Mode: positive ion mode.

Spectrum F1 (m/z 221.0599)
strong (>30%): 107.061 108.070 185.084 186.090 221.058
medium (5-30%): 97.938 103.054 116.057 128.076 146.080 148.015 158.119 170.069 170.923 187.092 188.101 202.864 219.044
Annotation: The ion is C10H10ClN4+. This scan alone may not settle the call. RT 0.6 min.

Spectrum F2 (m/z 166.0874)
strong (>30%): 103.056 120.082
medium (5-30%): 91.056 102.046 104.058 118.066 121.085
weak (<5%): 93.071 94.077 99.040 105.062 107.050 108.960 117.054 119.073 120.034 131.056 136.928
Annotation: Tentative composition C9H12NO2+. This scan alone may not settle the call. Much of the strong signal is not assigned to this ion. RT 0.6 min.

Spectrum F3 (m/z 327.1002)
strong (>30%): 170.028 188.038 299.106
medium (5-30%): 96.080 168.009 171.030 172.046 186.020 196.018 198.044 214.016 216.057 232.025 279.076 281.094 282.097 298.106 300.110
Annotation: Mass differences fit CO to 299.106, CH2O2 to 281.094. By mass alone: 96.080 C6H10N+. RT 1.0 min.

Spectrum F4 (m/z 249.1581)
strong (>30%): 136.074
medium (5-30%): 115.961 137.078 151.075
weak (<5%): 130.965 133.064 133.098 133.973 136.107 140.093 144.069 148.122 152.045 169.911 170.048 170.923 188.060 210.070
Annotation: Candidate ion formulas, none certain: C14H21N2O2+, score 0.26. RT 1.0 min.

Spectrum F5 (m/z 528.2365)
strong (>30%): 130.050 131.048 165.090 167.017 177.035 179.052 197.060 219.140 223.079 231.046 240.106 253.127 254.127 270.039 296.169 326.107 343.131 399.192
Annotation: Tentative composition C24H38N3O8S+. This scan alone may not settle the call. RT 3.8 min.
Peaks: m/z 130.050 C5H8NO3+ | m/z 131.048 C9H7O+ | m/z 165.090 C10H13O2+ | m/z 179.052 C10H11OS+ | m/z 219.140 C11H23O2S+ | m/z 231.046 C13H11O2S+ | m/z 254.127 C15H16N3O+ | m/z 326.107 C15H20NO5S+ | m/z 343.131 C15H23N2O5S+ (C9H15NO3 lost) | m/z 399.192 C19H31N2O5S+ (C5H7NO3 lost)
Possible structures for C24H37N3O8S [M+H]+ (probability): 13% CC(C)(C)c1cc(S(=O)CC(NC(=O)CCC(N)C(=O)O)C(=O)NCC(=O)O)cc(C(C)(C)C)c1O (in silico) | 87% something else

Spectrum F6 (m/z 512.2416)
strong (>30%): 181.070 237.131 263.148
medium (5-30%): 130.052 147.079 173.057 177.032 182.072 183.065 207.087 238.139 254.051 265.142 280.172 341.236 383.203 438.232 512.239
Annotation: Ion C24H38N3O7S+, likely [M+H]+ of C24H37N3O7S; structure open. Class: Carboxylic acids and derivatives. This scan alone may not settle the call. RT 3.9 min.
Peaks: m/z 181.070 C6H13O6+ | m/z 183.065 C9H11O4+ | m/z 207.087 C8H15O6+ | m/z 238.139 C8H20N3O5+ | m/z 263.148 C12H23O6+ | m/z 265.142 C15H21O4+ | m/z 280.172 C16H26NOS+ | m/z 383.203 C20H31O7+ (C4H7N3S lost) | m/z 438.232 C23H36NO5S+ (CH2N2O2 lost) | m/z 512.239 C24H38N3O7S+ precursor
Possible structures for C24H37N3O7S [M+H]+ (probability): 20% CC(C)(C)c1cc(SCC(NC(=O)CCC(N)C(=O)O)C(=O)NCC(=O)O)cc(C(C)(C)C)c1O (in silico) | 80% something else

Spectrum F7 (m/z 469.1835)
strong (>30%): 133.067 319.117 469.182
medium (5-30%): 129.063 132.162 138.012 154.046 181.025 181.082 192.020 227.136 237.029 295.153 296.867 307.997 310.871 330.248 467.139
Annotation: Tentative composition C24H30NaO8+. This scan alone may not settle the call. RT 4.0 min.

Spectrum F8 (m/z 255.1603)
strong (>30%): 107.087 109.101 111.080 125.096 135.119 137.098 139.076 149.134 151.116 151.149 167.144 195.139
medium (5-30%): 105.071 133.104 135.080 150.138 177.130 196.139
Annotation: The ion is C14H23O4+. This scan alone may not settle the call. RT 4.0 min.

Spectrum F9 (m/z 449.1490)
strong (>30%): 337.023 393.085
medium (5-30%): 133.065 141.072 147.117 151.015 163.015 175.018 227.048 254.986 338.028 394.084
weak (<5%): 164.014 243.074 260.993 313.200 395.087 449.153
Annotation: Tentative composition C19H31O8P2+. This scan alone may not settle the call. RT 4.1 min.
Peaks: m/z 133.065 C9H9O+ | m/z 147.117 C11H15+ | m/z 151.015 C4H8O4P+ | m/z 163.015 C5H8O4P+ | m/z 260.993 C5H11O8P2+ (C14H20 lost) | m/z 313.200 C17H29O5+ (C2H2O3P2 lost) | m/z 337.023 C11H15O8P2+ (C8H16 lost) | m/z 393.085 C15H23O8P2+ (C4H8 lost)
Possible structures for C19H30O8P2 [M+H]+ (probability): 32% CC(C)(C)c1ccc(OP2(=O)OCC3(COP(=O)(O)OC3)CO2)c(C(C)(C)C)c1 | 68% something else

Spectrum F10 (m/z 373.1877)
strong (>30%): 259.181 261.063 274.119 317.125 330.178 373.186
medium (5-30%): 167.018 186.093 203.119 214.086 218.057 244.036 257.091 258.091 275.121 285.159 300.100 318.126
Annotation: Likely calcium adduct ion: CaC15H31N3O5+. RT 4.1 min.

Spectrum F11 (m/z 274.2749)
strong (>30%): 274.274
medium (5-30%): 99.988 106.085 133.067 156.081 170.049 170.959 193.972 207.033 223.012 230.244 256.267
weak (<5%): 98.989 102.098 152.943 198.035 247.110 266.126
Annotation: The ion is C16H36NO2+. This scan alone may not settle the call. RT 4.2 min.

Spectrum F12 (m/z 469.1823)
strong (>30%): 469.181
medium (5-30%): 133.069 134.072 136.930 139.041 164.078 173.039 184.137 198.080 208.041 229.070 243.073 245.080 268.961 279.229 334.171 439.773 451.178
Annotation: Tentative composition C24H30NaO8+. This scan alone may not settle the call. Much of the strong signal is not assigned to this ion. RT 4.2 min.

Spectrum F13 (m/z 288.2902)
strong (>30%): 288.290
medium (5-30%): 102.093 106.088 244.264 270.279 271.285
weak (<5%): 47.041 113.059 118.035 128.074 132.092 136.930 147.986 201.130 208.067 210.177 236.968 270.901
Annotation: Tentative composition C17H38NO2+. RT 4.6 min.

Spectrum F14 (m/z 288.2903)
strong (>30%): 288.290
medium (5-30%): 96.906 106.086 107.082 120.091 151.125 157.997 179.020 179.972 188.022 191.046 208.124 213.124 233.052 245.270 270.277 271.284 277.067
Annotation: Tentative composition C17H38NO2+. RT 4.7 min.

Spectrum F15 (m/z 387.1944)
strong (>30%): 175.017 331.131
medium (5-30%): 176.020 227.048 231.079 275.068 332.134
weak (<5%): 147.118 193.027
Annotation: Tentative composition C19H32O6P+. RT 4.9 min.

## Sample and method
Organism or sample type: Homo sapiens
MS platform: maXis
Study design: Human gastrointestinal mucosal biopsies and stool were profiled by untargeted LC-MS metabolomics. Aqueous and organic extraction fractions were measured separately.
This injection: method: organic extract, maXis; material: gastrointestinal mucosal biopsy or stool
Project: Human dataset
Keywords: Human, Gastrointestinal tract
